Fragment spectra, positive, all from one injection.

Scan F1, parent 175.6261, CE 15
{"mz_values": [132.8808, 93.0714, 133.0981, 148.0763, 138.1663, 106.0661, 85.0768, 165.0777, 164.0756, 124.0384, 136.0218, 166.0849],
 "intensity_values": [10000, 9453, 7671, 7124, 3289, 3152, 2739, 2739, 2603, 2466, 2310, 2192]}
No confident formula. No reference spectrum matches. It comes off at 1142 s.

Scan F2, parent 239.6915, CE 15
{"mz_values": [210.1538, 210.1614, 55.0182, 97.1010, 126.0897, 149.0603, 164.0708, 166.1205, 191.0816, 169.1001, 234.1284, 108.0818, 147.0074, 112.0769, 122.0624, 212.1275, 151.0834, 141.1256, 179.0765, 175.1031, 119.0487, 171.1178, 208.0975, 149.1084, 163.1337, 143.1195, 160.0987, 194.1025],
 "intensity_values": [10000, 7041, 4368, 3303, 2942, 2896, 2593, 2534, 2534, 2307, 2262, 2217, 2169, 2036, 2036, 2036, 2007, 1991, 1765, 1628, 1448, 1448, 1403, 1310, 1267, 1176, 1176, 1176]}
No confident formula. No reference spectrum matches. It comes off at 1142 s.

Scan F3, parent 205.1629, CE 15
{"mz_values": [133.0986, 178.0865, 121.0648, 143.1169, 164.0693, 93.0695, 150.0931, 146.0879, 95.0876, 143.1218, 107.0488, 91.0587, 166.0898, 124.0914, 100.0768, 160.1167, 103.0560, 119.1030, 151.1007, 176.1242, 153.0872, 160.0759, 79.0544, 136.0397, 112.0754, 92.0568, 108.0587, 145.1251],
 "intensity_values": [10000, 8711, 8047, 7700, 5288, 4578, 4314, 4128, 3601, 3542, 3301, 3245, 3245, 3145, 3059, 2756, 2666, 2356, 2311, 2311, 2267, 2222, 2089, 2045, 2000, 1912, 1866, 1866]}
Mass differences fit C3H9N to 146.0879. No confident formula. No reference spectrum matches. It comes off at 1143 s.

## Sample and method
Instrument: Waters SYNAPT G2-S
